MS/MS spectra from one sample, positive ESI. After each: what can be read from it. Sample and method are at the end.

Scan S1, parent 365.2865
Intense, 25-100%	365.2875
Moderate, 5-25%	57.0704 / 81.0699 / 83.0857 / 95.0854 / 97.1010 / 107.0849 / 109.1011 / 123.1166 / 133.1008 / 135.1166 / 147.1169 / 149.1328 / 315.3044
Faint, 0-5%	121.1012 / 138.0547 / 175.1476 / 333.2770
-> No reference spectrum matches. Formula: undetermined. Small ions: 149.1328 C11H17+, 147.1169 C11H15+, 138.0547 C7H8NO2+, 135.1166 C10H15+, 133.1008 C10H13+, 123.1166 C9H15+, 121.1012 C9H13+, 109.1011 C8H13+, 107.0849 C8H11+, 97.1010 C7H13+, 95.0854 C7H11+, 83.0857 C6H11+, 81.0699 C6H9+, 57.0704 C4H9+. Observed at 516 s.

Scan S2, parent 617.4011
Intense, 25-100%	59.0495 [C3H7O+] / 95.0855 [C7H11+] / 109.1012 [C8H13+] / 183.0627 [C7H12NaO4+] / 337.1617 [C16H26NaO6+] / 337.2327 / 338.2387 / 339.2484 / 457.3289 [C27H46NaO4+]
Moderate, 5-25%	57.0704 [C4H9+] / 67.0546 [C5H7+] / 81.0701 [C6H9+] / 111.0441 [C6H7O2+] / 177.0883 [C9H14NaO2+] / 195.0994 [C9H16NaO3+] / 293.1714 [C15H26NaO4+] / 337.1969 / 599.4610
-> Best ion formula, uncertain: C34H58NaO8+. Another ion of the same compound would help confirm this. (p = 0.76). Observed at 517 s.

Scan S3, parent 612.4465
Intense, 25-100%	69.0702 [C5H9+] / 95.0854 [C7H11+] / 109.1011 [C8H13+] / 137.0960 [C9H13O+] / 143.0702 [C7H11O3+] / 155.1065 [C9H15O2+]
Moderate, 5-25%	59.0496 [C3H7O+] / 67.0545 [C5H7+] / 79.0545 [C6H7+] / 81.0701 [C6H9+] / 93.0699 [C7H9+] / 97.0650 [C6H9O+] / 119.0853 [C9H11+] / 125.0596 [C7H9O2+] / 161.0815 [C7H13O4+] / 315.1788 / 435.3461 [C27H47O4+]
-> Best ion formula, uncertain: C34H62NO8+. (p = 0.78). Observed at 517 s.

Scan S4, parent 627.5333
Intense, 25-100%	57.0703 [C4H9+] / 67.0545 [C5H7+] / 69.0702 [C5H9+] / 71.0858 [C5H11+] / 79.0544 [C6H7+] / 81.0701 [C6H9+] / 83.0856 [C6H11+] / 85.1012 [C6H13+] / 91.0543 [C7H7+] / 93.0699 [C7H9+] / 95.0854 [C7H11+] / 97.1012 [C7H13+] / 105.0699 [C8H9+] / 109.1011 [C8H13+] / 119.0856 [C9H11+] / 133.1009 [C10H13+] / 341.3052 [C21H41O3+] / 627.5396 [C41H71O4+ (precursor)]
-> Best ion formula, uncertain: C41H71O4+. (p = 0.51). Observed at 517 s.

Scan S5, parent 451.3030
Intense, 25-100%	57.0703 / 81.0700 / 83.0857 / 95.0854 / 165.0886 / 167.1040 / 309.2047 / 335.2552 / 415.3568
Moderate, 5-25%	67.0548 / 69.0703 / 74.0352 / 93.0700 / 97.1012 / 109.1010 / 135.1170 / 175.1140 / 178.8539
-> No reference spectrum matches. Ranked ion formulas (unconfirmed): C24H44NaO6+ 0.11. Small ions: 135.1170 C10H15+, 109.1010 C8H13+, 97.1012 C7H13+, 95.0854 C7H11+, 93.0700 C7H9+, 83.0857 C6H11+, 81.0700 C6H9+, 69.0703 C5H9+, 57.0703 C4H9+. Observed at 518 s.

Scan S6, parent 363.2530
Intense, 25-100%	57.0704 [C4H9+] / 149.0234 [C8H5O3+]
Moderate, 5-25%	71.0856 [C5H11+] / 81.0701 [C6H9+] / 95.0853 [C7H11+]
Faint, 0-5%	67.0546 [C5H7+] / 96.9215 / 98.0262 / 112.9253
-> [M+H]+ of C22H34O4; a weak lead is Diheptyl phthalate, CCCCCCCOC(=O)c1ccccc1C(=O)OCCCCCCC or something close to it. (p = 0.63). Observed at 519 s.
Ranked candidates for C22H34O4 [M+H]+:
  Diisoheptyl phthalate, CC(C)CCCCOC(=O)c1ccccc1C(=O)OCCCCC(C)C, p=30%
  Diheptyl phthalate, CCCCCCCOC(=O)c1ccccc1C(=O)OCCCCCCC, p=13%
  bis(4,4-dimethylpentyl) benzene-1,2-dicarboxylate, CC(C)(C)CCCOC(=O)c1ccccc1C(=O)OCCCC(C)(C)C, p=8%
  bis(2-ethylpentyl) benzene-1,2-dicarboxylate, CCCC(CC)COC(=O)c1ccccc1C(=O)OCC(CC)CCC, p=5%
  bis(4-methylhexyl) benzene-1,2-dicarboxylate, CCC(C)CCCOC(=O)c1ccccc1C(=O)OCCCC(C)CC, p=5%
  other, p=39%

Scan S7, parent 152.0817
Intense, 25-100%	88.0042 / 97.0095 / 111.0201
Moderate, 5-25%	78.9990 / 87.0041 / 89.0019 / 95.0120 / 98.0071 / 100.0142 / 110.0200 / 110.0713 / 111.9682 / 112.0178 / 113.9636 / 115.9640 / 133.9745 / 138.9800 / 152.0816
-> Best ion formula, uncertain: C7H10N3O+. The call may need more than this one scan. Much of the strong signal is not assigned to this ion. Observed at 519 s.

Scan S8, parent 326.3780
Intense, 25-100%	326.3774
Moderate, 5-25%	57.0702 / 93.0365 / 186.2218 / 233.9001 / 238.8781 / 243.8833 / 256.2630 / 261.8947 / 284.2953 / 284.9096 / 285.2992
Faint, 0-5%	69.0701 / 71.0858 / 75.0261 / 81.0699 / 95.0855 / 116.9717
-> Best ion formula, uncertain: C22H48N+. A better scan would help confirm this. Observed at 520 s.

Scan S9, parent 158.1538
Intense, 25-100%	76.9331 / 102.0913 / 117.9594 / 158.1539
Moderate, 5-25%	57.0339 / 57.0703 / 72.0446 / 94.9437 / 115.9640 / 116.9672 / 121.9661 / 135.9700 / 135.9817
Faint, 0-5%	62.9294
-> C9H20NO+; most likely C9H19NO as [M+H]+. No structure assigned. Observed at 520 s.

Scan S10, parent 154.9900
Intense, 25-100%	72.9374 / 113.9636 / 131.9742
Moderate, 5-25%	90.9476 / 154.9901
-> Reads as inorganic or metal-containing ion. (p = 0.80). Observed at 520 s.

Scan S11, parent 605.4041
Intense, 25-100%	177.1271 [C12H17O+] / 263.1642 [C16H23O3+] / 605.3998 [C33H58NaO8+ (precursor)]
Moderate, 5-25%	57.0704 [C4H9+] / 59.0496 [C3H7O+] / 67.0546 [C5H7+] / 71.0856 [C5H11+] / 81.0701 [C6H9+] / 83.0851 [C6H11+] / 87.0442 [C4H7O2+] / 95.0854 [C7H11+] / 97.1010 [C7H13+] / 111.0442 [C6H7O2+] / 129.0544 [C6H9O3+] / 133.0632 [C7H10NaO+] / 207.1018 [C12H15O3+] / 434.3634
Faint, 0-5%	267.9235
-> Best ion formula, uncertain: C33H58NaO8+. Another ion of the same compound would help confirm this. (p = 0.58). Observed at 521 s.

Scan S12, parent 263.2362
Intense, 25-100%	67.0545 [C5H7+] / 69.0701 [C5H9+] / 81.0700 [C6H9+] / 93.0700 [C7H9+] / 95.0854 [C7H11+] / 109.1013 [C8H13+] / 123.1168 [C9H15+] / 133.1012 [C10H13+] / 135.1167 [C10H15+] / 245.2263 [C18H29+ (loss of H2O)] / 263.2362 [C18H31O+ (precursor)]
Moderate, 5-25%	57.0703 [C4H9+] / 83.0857 [C6H11+] / 105.0698 [C8H9+] / 107.0853 [C8H11+] / 121.1011 [C9H13+] / 147.1168 [C11H15+] / 161.1324 [C12H17+]
-> Composition C18H31O+; not identified further. (p = 1.00). Observed at 521 s.

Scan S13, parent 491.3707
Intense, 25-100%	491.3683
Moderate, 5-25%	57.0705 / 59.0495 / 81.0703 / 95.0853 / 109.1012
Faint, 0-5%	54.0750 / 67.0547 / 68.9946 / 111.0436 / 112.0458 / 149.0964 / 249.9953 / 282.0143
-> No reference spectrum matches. Formula: undetermined. Small ions: 149.0964 C10H13O+, 111.0436 C6H7O2+, 109.1012 C8H13+, 95.0853 C7H11+, 81.0703 C6H9+, 67.0547 C5H7+, 59.0495 C3H7O+. Observed at 521 s.

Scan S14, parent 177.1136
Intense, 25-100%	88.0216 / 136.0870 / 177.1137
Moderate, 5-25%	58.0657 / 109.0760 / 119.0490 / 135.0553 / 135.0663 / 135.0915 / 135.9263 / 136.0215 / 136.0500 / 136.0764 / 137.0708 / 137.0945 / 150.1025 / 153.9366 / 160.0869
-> Best ion formula, uncertain: C9H13N4+. A better scan would help confirm this. Observed at 522 s.

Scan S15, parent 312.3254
Intense, 25-100%	312.3253 [C20H42NO+ (precursor)]
Moderate, 5-25%	57.0704 [C4H9+] / 88.0757 [C4H10NO+]
Faint, 0-5%	60.0812 [C3H10N+] / 71.0494 [C4H7O+] / 71.0858 [C5H11+] / 73.0287 / 85.1013 [C6H13+] / 95.0854 [C7H11+] / 270.2787 [C17H36NO+ (loss of C3H6)] / 271.2818
-> [M+H]+ of C20H41NO; a weak lead is N-hexadecylbutanamide, CCCCCCCCCCCCCCCCNC(=O)CCC or something close to it. (p = 0.50). Observed at 523 s.
Ranked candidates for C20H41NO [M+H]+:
  N-hexadecylbutanamide, CCCCCCCCCCCCCCCCNC(=O)CCC, p=35%
  N-hexadecyl-2-methylpropanamide, CCCCCCCCCCCCCCCCNC(=O)C(C)C, p=4%
  other, p=61%

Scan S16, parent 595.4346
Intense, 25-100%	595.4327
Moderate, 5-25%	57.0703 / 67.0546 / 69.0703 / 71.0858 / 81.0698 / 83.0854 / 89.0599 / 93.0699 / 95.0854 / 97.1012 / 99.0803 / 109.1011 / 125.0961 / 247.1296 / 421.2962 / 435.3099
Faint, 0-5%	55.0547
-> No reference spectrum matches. Formula: undetermined. Small ions: 125.0961 C8H13O+, 109.1011 C8H13+, 99.0803 C6H11O+, 97.1012 C7H13+, 95.0854 C7H11+, 93.0699 C7H9+, 89.0599 C4H9O2+, 83.0854 C6H11+, 81.0698 C6H9+, 71.0858 C5H11+, 69.0703 C5H9+, 67.0546 C5H7+, 57.0703 C4H9+, 55.0547 C4H7+. Possible markers: 89.0599 (polyethylene glycol unit). Observed at 523 s.

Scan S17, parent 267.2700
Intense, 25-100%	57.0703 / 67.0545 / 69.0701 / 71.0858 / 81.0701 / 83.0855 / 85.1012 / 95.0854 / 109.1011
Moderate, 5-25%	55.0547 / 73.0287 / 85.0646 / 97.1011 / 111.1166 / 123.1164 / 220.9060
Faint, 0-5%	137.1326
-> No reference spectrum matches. Formula: undetermined. Small ions: 111.1166 C8H15+, 109.1011 C8H13+, 97.1011 C7H13+, 95.0854 C7H11+, 85.1012 C6H13+, 85.0646 C5H9O+, 83.0855 C6H11+, 81.0701 C6H9+, 71.0858 C5H11+, 69.0701 C5H9+, 67.0545 C5H7+, 57.0703 C4H9+, 55.0547 C4H7+. Observed at 523 s.

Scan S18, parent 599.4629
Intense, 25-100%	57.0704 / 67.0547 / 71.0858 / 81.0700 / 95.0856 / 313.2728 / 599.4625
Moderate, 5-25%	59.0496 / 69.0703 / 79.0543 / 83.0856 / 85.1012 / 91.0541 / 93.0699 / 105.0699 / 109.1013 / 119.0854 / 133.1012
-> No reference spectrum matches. Ranked ion formulas (unconfirmed): C33H63N2O7+ 0.89. Top candidate: [M+H]+ of C33H62N2O7. If C33H63N2O7+: main product ions: 313.2728 C19H37O3+, 133.1012 C10H13+, 119.0854 C9H11+, 109.1013 C8H13+, 105.0699 C8H9+, 95.0856 C7H11+, 93.0699 C7H9+, 91.0541 C7H7+, 85.1012 C6H13+, 83.0856 C6H11+, 81.0700 C6H9+, 79.0543 C6H7+, 71.0858 C5H11+, 69.0703 C5H9+, 67.0547 C5H7+, 59.0496 C3H7O+, 57.0704 C4H9+. Observed at 524 s.

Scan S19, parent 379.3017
Intense, 25-100%	95.0855 [C7H11+] / 379.3025 [C24H43OS+ (precursor)]
Moderate, 5-25%	67.0544 [C5H7+] / 69.0702 [C5H9+] / 81.0701 [C6H9+] / 83.0857 [C6H11+] / 97.1013 [C7H13+] / 109.1011 [C8H13+] / 121.1013 [C9H13+] / 123.1166 [C9H15+] / 135.1171 [C10H15+]
Faint, 0-5%	57.0704 [C4H9+] / 71.0857 [C5H11+] / 85.1014 [C6H13+] / 107.0853 [C8H11+] / 133.1014 [C10H13+] / 216.7772 / 244.2558
-> Best ion formula, uncertain: C24H43OS+. (p = 0.67). Observed at 524 s.

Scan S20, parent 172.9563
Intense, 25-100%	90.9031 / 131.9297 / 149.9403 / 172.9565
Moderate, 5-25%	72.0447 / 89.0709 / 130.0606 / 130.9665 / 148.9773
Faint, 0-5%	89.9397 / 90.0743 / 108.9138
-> Reads as inorganic or metal-containing ion. (p = 0.80). Observed at 524 s.

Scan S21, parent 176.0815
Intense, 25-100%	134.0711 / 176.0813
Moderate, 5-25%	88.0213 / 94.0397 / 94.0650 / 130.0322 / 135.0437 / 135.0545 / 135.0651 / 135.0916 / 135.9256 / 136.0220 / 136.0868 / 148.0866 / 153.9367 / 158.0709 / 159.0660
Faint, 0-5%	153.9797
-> Composition C9H10N3O+; not identified further. Observed at 525 s.

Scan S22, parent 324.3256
Intense, 25-100%	57.0703 [C4H9+] / 69.0702 [C5H9+] / 71.0858 [C5H11+] / 81.0700 [C6H9+] / 83.0856 [C6H11+] / 95.0855 [C7H11+] / 97.1011 [C7H13+] / 109.1011 [C8H13+] / 111.1167 [C8H15+] / 114.0913 [C6H12NO+] / 121.1011 [C9H13+] / 135.1167 [C10H15+] / 149.1324 [C11H17+] / 289.2884 [C21H37+ (loss of H2O + NH3)] / 307.2988 [C21H39O+ (loss of NH3)] / 324.3257 [C21H42NO+ (precursor)]
Moderate, 5-25%	55.0547 [C4H7+] / 100.0756 [C5H10NO+]
-> Likely the lipid FA 21:1 amide (C21H41NO, [M+H]+). (p = 0.75). Observed at 525 s.

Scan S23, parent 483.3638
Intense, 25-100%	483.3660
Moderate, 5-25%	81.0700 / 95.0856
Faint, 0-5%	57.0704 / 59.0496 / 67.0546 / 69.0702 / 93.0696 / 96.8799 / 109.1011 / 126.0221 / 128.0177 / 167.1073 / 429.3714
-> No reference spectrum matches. Ranked ion formulas (unconfirmed): C23H51N2O8+ 0.15. Small ions: 109.1011 C8H13+, 95.0856 C7H11+, 93.0696 C7H9+, 81.0700 C6H9+, 69.0702 C5H9+, 67.0546 C5H7+, 59.0496 C3H7O+, 57.0704 C4H9+. Observed at 526 s.

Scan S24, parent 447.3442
Intense, 25-100%	447.3429 [C26H48NaO4+ (precursor)]
Moderate, 5-25%	67.0544 [C5H7+] / 69.0700 [C5H9+] / 81.0701 [C6H9+] / 83.0855 [C6H11+] / 95.0855 [C7H11+] / 109.1013 [C8H13+]
Faint, 0-5%	57.0702 [C4H9+] / 93.0697 [C7H9+] / 97.0646 [C6H9O+] / 97.1008 [C7H13+] / 107.0854 [C8H11+] / 119.0855 [C9H11+] / 121.1011 [C9H13+] / 125.0595 [C7H9O2+] / 133.1010 [C10H13+] / 135.1165 [C10H15+] / 429.3712
-> Best ion formula, uncertain: C26H48NaO4+. (p = 0.54). Observed at 526 s.

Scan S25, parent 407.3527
Intense, 25-100%	55.0547 [C4H7+] / 67.0546 [C5H7+] / 69.0702 [C5H9+] / 81.0700 [C6H9+] / 83.0857 [C6H11+] / 93.0699 [C7H9+] / 95.0855 [C7H11+] / 97.1013 [C7H13+] / 107.0855 [C8H11+] / 109.1011 [C8H13+] / 119.0856 [C9H11+] / 121.1011 [C9H13+] / 135.1165 [C10H15+] / 389.3422 [C26H45O2+ (loss of H2O)]
Moderate, 5-25%	57.0704 [C4H9+] / 123.1170 [C9H15+] / 147.1171 [C11H15+] / 149.1326 [C11H17+]
-> Composition C26H47O3+; not identified further. (p = 0.99). Observed at 527 s.

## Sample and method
Organism: Mus musculus
MS platform: Q Exactive
This injection: method: C18 reverse phase, positive mode, Q Exactive; strain: C57BL/6N; material: serum; extract: methanol-water (4:1); treatment: sleep deprivation
Study: ONR Primary - plasma
